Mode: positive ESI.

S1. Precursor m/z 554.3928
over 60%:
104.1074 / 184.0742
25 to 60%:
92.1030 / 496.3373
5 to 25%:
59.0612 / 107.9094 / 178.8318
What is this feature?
Ion formula probably C26H57N3O7P+. A better scan would help confirm this. Observed at 1.7 min. Collision energy 30.

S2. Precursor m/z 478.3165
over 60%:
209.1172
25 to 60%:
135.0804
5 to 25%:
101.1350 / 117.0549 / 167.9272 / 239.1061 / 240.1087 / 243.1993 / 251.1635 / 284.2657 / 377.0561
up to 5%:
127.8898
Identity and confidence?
Ion C27H44NO6+, likely [M+NH4]+ of C27H40O6; structure open. A better scan would help confirm this. Observed at 1.7 min. Collision energy 30.
Structure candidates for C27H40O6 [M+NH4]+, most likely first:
  CC(C)OCC(O)COc1ccc(C(C)(C)c2ccc(OCC(O)COC(C)C)cc2)cc1: 29%
  other: 71%

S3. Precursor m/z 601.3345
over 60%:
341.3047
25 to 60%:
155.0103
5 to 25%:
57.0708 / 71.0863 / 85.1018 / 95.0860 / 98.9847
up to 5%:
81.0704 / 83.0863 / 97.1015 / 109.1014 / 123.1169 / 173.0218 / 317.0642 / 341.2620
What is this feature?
Probably LPI 18:0, C27H53O12P, as [M+H]+. Observed at 1.8 min. Collision energy 30.

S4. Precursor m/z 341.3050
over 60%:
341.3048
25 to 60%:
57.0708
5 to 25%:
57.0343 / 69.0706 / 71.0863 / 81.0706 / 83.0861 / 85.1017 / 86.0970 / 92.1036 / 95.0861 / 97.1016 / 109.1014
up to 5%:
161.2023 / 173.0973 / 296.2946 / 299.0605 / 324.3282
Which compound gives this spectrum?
No confident formula. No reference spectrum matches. Observed at 1.8 min. Collision energy 30.

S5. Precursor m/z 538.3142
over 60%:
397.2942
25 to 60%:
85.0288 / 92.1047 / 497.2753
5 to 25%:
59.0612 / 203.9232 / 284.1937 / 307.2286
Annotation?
Ion formula probably C25H49NO9P+. A better scan would help confirm this. Observed at 1.8 min. Collision energy 30.

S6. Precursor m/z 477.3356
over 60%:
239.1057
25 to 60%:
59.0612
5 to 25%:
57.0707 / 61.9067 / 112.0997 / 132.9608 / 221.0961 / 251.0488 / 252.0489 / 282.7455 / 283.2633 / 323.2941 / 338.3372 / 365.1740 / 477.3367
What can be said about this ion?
Ion C24H49N2O5S+, likely [M+H]+ of C24H48N2O5S; structure open. A better scan would help confirm this. Observed at 1.8 min. Collision energy 30.
Structure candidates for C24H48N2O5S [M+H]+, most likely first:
  CCCCCCCCCCCCCCCC(=O)OCCN1CCN(CCS(=O)(=O)O)CC1 (in silico): 19%
  other: 81%

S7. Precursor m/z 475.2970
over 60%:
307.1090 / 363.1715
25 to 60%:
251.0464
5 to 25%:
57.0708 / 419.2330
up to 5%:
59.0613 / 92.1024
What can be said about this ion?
Composition C28H44O4P+; not identified further. Observed at 1.8 min. Collision energy 30.

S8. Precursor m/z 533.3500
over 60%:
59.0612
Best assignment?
Ion formula probably C30H50N2O4P+. This ion alone may not settle the call. Observed at 1.8 min. Collision energy 30.

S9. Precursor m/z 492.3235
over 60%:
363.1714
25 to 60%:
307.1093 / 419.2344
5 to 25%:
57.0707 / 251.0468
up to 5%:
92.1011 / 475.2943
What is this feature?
Peaks explained: 419.2344 C24H36O4P+, 307.1093 C16H20O4P+, 251.0468 C12H12O4P+, 57.0707 C4H9+. Composition C28H47NO4P+; not identified further. Observed at 1.8 min. Collision energy 30.

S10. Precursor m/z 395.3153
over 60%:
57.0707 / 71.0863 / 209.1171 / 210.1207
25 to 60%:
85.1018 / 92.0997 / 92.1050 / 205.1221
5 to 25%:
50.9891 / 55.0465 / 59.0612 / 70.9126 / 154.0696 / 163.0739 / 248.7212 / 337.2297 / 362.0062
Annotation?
Fragments: 209.1171 C12H17O3+, 205.1221 C13H17O2+, 85.1018 C6H13+, 71.0863 C5H11+, 57.0707 C4H9+. Composition C24H43O4+; not identified further. Observed at 1.8 min. Collision energy 30.

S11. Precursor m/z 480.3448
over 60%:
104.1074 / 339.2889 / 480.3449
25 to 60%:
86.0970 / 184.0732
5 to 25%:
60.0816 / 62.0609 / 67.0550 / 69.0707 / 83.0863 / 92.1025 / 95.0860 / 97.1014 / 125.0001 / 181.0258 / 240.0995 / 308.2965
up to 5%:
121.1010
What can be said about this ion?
Ion C24H51NO6P+, likely [M+H]+ of C24H50NO6P; structure open. Observed at 1.8 min. Collision energy 30.

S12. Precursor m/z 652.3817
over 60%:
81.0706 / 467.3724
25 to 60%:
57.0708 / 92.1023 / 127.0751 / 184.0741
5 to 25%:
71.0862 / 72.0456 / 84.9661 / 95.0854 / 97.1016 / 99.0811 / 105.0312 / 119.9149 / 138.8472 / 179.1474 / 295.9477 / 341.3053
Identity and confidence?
Ion formula probably C31H59NO11P+. Likely class: Glycerophospholipids. Observed at 1.8 min. Collision energy 30.

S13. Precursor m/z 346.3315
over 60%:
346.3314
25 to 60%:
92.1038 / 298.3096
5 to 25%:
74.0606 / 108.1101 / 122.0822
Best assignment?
Ion formula probably C20H44NO3+. Observed at 1.8 min. Collision energy 30.

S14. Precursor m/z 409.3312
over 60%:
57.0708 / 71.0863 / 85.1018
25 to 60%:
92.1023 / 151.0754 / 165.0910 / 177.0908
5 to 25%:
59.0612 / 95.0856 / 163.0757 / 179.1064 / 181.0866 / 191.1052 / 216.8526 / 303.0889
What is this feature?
Ion formula probably C25H45O4+. Observed at 1.8 min. Collision energy 30.

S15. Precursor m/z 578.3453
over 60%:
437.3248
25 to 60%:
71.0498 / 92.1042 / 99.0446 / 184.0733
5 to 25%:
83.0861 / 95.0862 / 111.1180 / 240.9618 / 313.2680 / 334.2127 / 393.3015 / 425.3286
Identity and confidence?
Composition C28H53NO9P+; not identified further. A better scan would help confirm this. Observed at 1.8 min. Collision energy 30.

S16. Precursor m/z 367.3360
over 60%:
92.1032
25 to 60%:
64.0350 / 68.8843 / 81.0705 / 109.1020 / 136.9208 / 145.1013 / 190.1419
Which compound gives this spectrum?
Composition C27H43+; not identified further. A better scan would help confirm this. Observed at 1.8 min. Collision energy 30.

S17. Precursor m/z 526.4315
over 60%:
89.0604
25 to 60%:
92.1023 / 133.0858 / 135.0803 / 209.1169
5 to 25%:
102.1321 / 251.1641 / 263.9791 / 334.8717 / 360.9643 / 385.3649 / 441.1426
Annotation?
Ion C27H60NO8+, likely [M+NH4]+ of C27H56O8; structure open. A better scan would help confirm this. Observed at 1.8 min. Collision energy 30.
Structure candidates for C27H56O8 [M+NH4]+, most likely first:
  CCCCCCCCCCCCCOCCOCCOCCOCCOCCOCCOCCO: 29%
  CC(C)CCCCCCCCCCOCCOCCOCCOCCOCCOCCOCCO: 7%
  other: 64%

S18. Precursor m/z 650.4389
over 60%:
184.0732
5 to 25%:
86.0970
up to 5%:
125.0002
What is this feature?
A weak lead: PC 25:1;O, C33H65NO9P, [M]+. Observed at 1.8 min. Collision energy 30.

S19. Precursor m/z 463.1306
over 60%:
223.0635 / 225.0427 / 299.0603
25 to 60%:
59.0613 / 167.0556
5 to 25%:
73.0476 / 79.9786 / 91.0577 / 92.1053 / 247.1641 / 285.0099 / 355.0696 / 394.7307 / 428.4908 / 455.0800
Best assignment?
Main product ions: 91.0577 C4H11S+, 59.0613 C2H7N2+. Ion formula probably C23H22F3N2O3S+. Observed at 1.8 min. Collision energy 30.

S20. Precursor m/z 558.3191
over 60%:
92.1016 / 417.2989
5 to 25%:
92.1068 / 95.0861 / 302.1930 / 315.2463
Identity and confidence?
Ion formula probably C28H49NO8P+. A better scan would help confirm this. Observed at 1.9 min. Collision energy 30.

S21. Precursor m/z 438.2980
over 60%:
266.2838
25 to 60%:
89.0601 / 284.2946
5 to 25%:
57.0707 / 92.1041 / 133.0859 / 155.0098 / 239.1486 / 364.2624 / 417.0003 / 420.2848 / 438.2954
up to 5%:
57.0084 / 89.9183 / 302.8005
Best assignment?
Composition C21H45NO6P+; not identified further. Observed at 1.9 min. Collision energy 30.

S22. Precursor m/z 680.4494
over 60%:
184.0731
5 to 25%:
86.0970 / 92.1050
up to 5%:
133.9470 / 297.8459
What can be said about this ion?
Main product ions: 184.0731 C5H15NO4P+, 86.0970 C5H12N+. Probably PC 26:1;O2, C34H67NO10P, as [M]+. Observed at 1.9 min. Collision energy 30.

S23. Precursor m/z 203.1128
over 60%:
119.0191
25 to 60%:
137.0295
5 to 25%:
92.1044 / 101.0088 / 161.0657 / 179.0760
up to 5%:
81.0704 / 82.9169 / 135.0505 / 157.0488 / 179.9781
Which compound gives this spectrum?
Likely magnesium adduct ion: MgC8H19O4+. Observed at 1.9 min. Collision energy 30.

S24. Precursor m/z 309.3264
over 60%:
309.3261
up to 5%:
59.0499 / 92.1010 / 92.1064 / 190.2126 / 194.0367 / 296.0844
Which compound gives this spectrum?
Ion formula probably C20H41N2+. This ion alone may not settle the call. Observed at 1.9 min. Collision energy 30.

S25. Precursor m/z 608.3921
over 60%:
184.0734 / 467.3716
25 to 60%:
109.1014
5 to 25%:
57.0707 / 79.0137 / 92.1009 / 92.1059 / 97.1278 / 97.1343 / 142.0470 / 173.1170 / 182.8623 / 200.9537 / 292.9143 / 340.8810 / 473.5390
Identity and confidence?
Composition C30H59NO9P+; not identified further. A better scan would help confirm this. Observed at 1.9 min. Collision energy 30.

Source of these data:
Source: Homo sapiens
MS platform: Thermo Q Exactive Orbitrap
Sample metadata: material: cultured CD34+-derived reticulocytes; extract: MeOH:MeCN:H2O (5:3:2); method: lipidomics, positive mode
Data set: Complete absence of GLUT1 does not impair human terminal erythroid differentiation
